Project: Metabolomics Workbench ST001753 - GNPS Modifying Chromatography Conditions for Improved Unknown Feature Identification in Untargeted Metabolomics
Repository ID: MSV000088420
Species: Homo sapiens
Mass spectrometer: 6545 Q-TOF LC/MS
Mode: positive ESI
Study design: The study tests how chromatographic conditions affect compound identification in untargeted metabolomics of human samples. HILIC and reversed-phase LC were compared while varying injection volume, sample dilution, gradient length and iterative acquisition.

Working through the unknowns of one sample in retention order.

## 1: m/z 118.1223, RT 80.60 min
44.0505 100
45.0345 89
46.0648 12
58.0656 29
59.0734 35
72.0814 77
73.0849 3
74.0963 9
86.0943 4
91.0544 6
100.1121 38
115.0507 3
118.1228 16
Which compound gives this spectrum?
Likely N,N-Diethylethanolamine, CCN(CC)CCO (C6H15NO, [M+H]+). Likely class: Organonitrogen compounds.
Candidates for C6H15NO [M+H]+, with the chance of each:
- N,N-Diethylethanolamine, CCN(CC)CCO: 0.78
- none of these: 0.22
Fragment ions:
- 46.0648: C2H8N+ (loss of C4H8O)
- 58.0656: C3H8N+ (loss of C3H8O)
- 72.0814: C4H10N+ (loss of C2H6O)
- 74.0963: C4H12N+ (loss of C2H4O)
- 100.1121: C6H14N+ (loss of H2O)
- 118.1228: C6H16NO+ (precursor)

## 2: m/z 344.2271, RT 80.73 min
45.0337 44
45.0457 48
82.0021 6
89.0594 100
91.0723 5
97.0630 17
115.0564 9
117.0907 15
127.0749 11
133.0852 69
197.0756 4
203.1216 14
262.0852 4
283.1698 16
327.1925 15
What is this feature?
Low-mass fragments fit 89.0594 C4H9O2+, 45.0337 C2H5O+. Possible markers: 89.0594 (polyethylene glycol unit).

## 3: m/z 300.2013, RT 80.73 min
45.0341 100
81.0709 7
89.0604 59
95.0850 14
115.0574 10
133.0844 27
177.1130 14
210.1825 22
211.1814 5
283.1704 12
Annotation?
Likely Hexaethylene glycol, OCCOCCOCCOCCOCCOCCO (C12H26O7, [M+NH4]+).
Candidates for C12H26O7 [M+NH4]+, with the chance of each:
- Hexaethylene glycol, OCCOCCOCCOCCOCCOCCO: 0.88
- none of these: 0.12
Fragment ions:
- 45.0341: C2H5O+
- 89.0604: C4H9O2+
- 95.0850: C7H11+

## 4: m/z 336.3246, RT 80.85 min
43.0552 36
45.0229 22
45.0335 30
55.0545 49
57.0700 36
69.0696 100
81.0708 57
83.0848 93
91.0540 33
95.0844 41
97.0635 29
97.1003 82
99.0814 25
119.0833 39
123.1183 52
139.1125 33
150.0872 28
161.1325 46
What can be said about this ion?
A weak lead: FA 22:2 amide, C22H41NO, [M+H]+.
Fragment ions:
- 45.0335: C2H5O+
- 55.0545: C4H7+
- 57.0700: C4H9+
- 69.0696: C5H9+
- 83.0848: C6H11+
- 91.0540: C7H7+
- 95.0844: C7H11+
- 97.1003: C7H13+
- 139.1125: C9H15O+
- 161.1325: C12H17+

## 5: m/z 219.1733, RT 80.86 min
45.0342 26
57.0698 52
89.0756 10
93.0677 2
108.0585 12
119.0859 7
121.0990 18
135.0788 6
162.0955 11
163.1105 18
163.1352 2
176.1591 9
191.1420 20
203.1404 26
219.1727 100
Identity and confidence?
Best ion formula, uncertain: C15H23O+.
Fragment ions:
- 45.0342: C2H5O+
- 57.0698: C4H9+
- 119.0859: C9H11+
- 163.1105: C11H15O+ (loss of C4H8)
- 191.1420: C13H19O+ (loss of C2H4)
- 219.1727: C15H23O+ (precursor)

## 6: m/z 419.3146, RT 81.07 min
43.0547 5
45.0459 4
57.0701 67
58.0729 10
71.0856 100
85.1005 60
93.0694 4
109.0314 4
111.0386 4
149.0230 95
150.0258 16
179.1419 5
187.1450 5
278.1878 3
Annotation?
Formula candidates: C26H43O4+ (score 0.83, explains 68%). If C26H43O4+: main product ions: 179.1419 C12H19O+, 149.0230 C8H5O3+, 93.0694 C7H9+, 85.1005 C6H13+, 71.0856 C5H11+, 57.0701 C4H9+, 43.0547 C3H7+. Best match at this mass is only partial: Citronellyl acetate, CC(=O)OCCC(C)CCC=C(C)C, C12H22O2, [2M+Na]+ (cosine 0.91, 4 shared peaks).

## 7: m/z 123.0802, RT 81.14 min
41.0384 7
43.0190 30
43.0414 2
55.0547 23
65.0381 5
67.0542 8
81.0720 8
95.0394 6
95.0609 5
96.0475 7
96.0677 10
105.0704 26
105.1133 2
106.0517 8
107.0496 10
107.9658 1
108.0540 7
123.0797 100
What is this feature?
Composition C8H11O+; not identified further. This scan alone may not settle the call.

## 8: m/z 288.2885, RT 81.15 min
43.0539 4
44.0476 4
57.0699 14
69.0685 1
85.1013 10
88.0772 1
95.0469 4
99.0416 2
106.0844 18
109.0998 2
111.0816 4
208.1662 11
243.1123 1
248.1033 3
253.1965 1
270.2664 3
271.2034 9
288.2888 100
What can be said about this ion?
Best ion formula, uncertain: C17H38NO2+.

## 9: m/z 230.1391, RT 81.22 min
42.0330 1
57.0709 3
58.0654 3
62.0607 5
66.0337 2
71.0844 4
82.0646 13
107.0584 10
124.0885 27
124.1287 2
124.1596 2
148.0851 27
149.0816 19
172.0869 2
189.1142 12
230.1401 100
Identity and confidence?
Composition C12H16N5+; not identified further. This scan alone may not settle the call.

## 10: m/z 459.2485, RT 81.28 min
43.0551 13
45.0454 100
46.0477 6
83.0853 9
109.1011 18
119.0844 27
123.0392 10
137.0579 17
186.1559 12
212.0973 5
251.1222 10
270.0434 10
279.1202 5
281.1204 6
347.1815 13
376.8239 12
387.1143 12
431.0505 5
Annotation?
Low-mass fragments fit 109.1011 C8H13+, 83.0853 C6H11+, 43.0551 C3H7+.

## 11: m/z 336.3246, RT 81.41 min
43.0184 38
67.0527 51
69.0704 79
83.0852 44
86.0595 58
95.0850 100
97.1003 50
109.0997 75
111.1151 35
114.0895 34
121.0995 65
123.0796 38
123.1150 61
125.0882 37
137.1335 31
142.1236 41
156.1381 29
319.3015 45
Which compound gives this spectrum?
A weak lead: FA 22:2 amide, C22H41NO, [M+H]+.

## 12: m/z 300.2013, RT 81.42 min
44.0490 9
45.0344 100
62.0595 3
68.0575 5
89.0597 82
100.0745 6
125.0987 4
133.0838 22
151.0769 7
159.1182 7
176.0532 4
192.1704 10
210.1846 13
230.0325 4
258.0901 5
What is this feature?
Composition C12H30NO7+; not identified further.

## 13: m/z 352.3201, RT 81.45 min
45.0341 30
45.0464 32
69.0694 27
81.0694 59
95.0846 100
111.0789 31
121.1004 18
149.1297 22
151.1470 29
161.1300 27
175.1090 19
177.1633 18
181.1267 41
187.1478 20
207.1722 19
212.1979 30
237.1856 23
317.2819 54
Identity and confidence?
Best ion formula, uncertain: C22H42NO2+.
Fragment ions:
- 45.0341: C2H5O+
- 69.0694: C5H9+
- 81.0694: C6H9+
- 95.0846: C7H11+
- 121.1004: C9H13+
- 151.1470: C11H19+
- 177.1633: C13H21+
- 187.1478: C14H19+
- 237.1856: C15H25O2+
- 317.2819: C22H37O+ (loss of H2O + NH3)

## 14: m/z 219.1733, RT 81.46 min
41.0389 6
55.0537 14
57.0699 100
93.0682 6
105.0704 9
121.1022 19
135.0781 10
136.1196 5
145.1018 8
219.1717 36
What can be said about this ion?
Best ion formula, uncertain: C15H23O+. This spectrum alone may not be enough to confirm it.
Candidates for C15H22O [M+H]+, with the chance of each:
- 3,5-Di-tert-butylbenzaldehyde, CC(C)(C)c1cc(C=O)cc(C(C)(C)C)c1: 0.36
- none of these: 0.64
Fragment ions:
- 41.0389: C3H5+
- 55.0537: C4H7+
- 57.0699: C4H9+
- 105.0704: C8H9+
- 145.1018: C11H13+ (loss of C4H10O)
- 219.1717: C15H23O+ (precursor)

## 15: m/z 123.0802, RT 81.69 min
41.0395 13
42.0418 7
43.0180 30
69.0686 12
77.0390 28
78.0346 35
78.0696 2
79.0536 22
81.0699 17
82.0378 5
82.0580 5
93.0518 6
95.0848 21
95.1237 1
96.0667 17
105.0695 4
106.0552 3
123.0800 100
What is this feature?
Likely formula C8H10O ([M+H]+, ion C8H11O+).
Candidates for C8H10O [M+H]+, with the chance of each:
- 2-Ethylphenol, CCc1ccccc1O: 0.09
- 2-cyclohex-2-en-1-ylideneacetaldehyde, O=CC=C1C=CCCC1: 0.03
- none of these: 0.88
Fragment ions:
- 41.0395: C3H5+ (loss of C5H6O)
- 43.0180: C2H3O+ (loss of C6H8)
- 77.0390: C6H5+ (loss of C2H6O)
- 79.0536: C6H7+ (loss of C2H4O)
- 81.0699: C6H9+ (loss of C2H2O)
- 95.0848: C7H11+ (loss of CO)
- 105.0695: C8H9+ (loss of H2O)
- 123.0800: C8H11O+ (precursor)

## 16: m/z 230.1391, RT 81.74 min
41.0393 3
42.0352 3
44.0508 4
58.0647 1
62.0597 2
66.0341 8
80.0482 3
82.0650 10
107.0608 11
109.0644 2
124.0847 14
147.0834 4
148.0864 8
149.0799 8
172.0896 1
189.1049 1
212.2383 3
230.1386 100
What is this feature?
Best ion formula, uncertain: C12H16N5+. This spectrum alone may not be enough to confirm it.

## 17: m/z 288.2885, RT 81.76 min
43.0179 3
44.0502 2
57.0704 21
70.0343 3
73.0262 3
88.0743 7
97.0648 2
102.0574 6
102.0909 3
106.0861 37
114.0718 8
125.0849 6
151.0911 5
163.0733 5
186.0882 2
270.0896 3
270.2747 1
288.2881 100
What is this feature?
Composition C17H38NO2+; not identified further.
Candidates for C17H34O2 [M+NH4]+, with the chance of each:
- Methyl hexadecanoate, CCCCCCCCCCCCCCCC(=O)OC: 0.26
- FA 17:0, CCCCCCCCCCCCCCCCC(=O)O: 0.06
- none of these: 0.68
Fragment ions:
- 43.0179: C2H3O+
- 44.0502: C2H6N+
- 57.0704: C4H9+
- 97.0648: C6H9O+
- 102.0909: C5H12NO+
- 106.0861: C4H12NO2+
- 288.2881: C17H38NO2+ (precursor)

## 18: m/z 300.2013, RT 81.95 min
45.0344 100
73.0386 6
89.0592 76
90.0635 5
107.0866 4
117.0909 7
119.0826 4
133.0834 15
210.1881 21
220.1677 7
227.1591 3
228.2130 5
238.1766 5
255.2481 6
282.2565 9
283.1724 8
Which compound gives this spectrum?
Likely Hexaethylene glycol, OCCOCCOCCOCCOCCOCCO (C12H26O7, [M+NH4]+).
Candidates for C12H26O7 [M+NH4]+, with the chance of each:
- Hexaethylene glycol, OCCOCCOCCOCCOCCOCCO: 0.87
- none of these: 0.13
Fragment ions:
- 45.0344: C2H5O+
- 89.0592: C4H9O2+
- 117.0909: C6H13O2+

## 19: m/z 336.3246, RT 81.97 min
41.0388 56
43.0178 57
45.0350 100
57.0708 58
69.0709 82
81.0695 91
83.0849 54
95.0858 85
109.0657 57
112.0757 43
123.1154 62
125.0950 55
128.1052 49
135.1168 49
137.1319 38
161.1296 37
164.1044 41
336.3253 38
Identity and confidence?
Best ion formula, uncertain: C22H42NO+.

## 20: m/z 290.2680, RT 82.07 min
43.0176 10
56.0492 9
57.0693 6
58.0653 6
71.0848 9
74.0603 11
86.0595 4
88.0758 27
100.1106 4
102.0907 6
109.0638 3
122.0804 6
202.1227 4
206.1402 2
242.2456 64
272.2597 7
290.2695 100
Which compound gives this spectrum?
Composition C16H36NO3+; not identified further.

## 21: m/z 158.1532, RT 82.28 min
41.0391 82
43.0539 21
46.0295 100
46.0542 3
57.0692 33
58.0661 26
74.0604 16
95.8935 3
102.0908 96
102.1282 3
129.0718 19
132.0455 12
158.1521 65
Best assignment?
Mass differences fit C4H8 to 102.0908. Formula candidates: C9H20NO+ (score 0.78, explains 73%). If right, neutral C9H19NO, [M+H]+. If C9H20NO+: assigned ions: 102.0908 C5H12NO+, 74.0604 C3H8NO+, 57.0692 C4H9+, 46.0295 CH4NO+, 43.0539 C3H7+, 41.0391 C3H5+.

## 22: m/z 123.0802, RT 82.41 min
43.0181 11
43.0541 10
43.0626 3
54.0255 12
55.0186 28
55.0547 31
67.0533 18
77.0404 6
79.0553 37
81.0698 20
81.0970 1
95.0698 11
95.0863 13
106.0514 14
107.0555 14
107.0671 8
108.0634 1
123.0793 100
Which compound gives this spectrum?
Best ion formula, uncertain: C8H11O+.
Fragment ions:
- 43.0181: C2H3O+ (loss of C6H8)
- 43.0541: C3H7+ (loss of C5H4O)
- 55.0186: C3H3O+ (loss of C5H8)
- 55.0547: C4H7+ (loss of C4H4O)
- 67.0533: C5H7+ (loss of C3H4O)
- 81.0698: C6H9+ (loss of C2H2O)
- 95.0863: C7H11+ (loss of CO)
- 123.0793: C8H11O+ (precursor)

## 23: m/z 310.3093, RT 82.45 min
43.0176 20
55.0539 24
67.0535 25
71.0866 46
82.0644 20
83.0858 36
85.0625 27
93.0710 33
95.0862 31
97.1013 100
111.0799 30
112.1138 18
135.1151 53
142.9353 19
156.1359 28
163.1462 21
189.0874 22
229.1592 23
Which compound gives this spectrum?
Probably FA 20:1 amide, C20H39NO, as [M+H]+.

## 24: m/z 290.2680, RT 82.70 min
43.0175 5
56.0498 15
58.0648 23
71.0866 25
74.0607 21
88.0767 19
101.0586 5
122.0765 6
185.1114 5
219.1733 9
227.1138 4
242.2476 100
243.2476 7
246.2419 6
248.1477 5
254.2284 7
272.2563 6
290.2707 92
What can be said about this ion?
Formula candidates: C16H36NO3+ (score 0.77, explains 53%). If C16H36NO3+: assigned ions: 272.2563 C16H34NO2+, 246.2419 C14H32NO2+, 242.2476 C15H32NO+, 101.0586 C5H9O2+, 74.0607 C3H8NO+, 58.0648 C3H8N+, 56.0498 C3H6N+, 43.0175 C2H3O+.

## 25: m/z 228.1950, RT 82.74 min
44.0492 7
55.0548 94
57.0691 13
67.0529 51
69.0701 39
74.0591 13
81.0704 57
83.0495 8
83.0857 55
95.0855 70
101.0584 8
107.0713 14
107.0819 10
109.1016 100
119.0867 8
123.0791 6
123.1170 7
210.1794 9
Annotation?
Likely formula C13H25NO2 ([M+H]+, ion C13H26NO2+).
Fragment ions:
- 44.0492: C2H6N+
- 55.0548: C4H7+
- 57.0691: C4H9+
- 69.0701: C5H9+
- 74.0591: C3H8NO+
- 81.0704: C6H9+
- 83.0495: C5H7O+
- 83.0857: C6H11+
- 95.0855: C7H11+
- 109.1016: C8H13+
- 123.1170: C9H15+
